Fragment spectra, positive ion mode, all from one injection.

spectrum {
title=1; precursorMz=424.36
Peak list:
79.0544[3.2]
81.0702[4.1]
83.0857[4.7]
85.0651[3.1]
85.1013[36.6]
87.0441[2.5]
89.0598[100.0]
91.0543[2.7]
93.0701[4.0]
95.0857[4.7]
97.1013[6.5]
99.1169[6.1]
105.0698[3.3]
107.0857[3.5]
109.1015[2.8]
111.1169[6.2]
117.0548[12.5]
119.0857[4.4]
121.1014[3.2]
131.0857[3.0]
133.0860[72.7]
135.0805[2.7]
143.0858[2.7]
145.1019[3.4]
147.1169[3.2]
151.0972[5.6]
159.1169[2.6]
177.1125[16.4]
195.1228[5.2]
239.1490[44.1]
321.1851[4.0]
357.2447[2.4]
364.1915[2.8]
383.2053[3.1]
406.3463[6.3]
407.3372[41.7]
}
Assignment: Low-mass fragments fit 133.0860 C6H13O3+, 117.0548 C5H9O3+, 111.1169 C8H15+, 99.1169 C7H15+, 97.1013 C7H13+, 89.0598 C4H9O2+, 85.1013 C6H13+. Possible markers: 133.0860 (polyethylene glycol unit), 89.0598 (polyethylene glycol unit). Eluted at 10.6 min.

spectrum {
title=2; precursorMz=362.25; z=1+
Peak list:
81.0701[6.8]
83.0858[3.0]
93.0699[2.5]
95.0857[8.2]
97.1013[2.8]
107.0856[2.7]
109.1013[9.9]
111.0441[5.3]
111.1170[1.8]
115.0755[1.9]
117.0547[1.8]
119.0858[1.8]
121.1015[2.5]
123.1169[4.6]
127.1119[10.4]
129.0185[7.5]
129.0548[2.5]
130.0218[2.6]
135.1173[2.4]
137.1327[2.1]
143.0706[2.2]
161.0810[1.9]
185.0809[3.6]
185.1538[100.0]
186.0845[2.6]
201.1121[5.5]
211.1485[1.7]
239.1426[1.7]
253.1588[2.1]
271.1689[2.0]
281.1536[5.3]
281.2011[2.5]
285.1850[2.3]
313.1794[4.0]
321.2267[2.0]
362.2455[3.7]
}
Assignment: Low-mass fragments fit 127.1119 C8H15O+, 111.0441 C6H7O2+, 109.1013 C8H13+, 95.0857 C7H11+, 81.0701 C6H9+. Eluted at 10.6 min.

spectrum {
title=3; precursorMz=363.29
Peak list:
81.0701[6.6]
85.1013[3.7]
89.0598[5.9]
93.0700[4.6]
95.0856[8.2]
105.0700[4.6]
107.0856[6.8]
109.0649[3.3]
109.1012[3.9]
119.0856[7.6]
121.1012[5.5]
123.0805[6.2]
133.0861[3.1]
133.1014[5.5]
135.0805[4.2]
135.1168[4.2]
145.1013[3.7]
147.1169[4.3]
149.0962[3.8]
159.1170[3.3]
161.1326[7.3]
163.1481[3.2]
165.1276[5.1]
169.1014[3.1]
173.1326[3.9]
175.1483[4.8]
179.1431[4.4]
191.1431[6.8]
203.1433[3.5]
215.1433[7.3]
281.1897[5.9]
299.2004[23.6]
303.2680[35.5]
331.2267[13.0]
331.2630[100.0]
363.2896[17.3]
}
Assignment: Low-mass fragments fit 161.1326 C12H17+, 133.1014 C10H13+, 123.0805 C8H11O+, 119.0856 C9H11+, 107.0856 C8H11+, 95.0856 C7H11+, 89.0598 C4H9O2+, 81.0701 C6H9+. Eluted at 10.7 min.

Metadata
Source given for the study: environmental samples
MS platform: Q Exactive
Preparation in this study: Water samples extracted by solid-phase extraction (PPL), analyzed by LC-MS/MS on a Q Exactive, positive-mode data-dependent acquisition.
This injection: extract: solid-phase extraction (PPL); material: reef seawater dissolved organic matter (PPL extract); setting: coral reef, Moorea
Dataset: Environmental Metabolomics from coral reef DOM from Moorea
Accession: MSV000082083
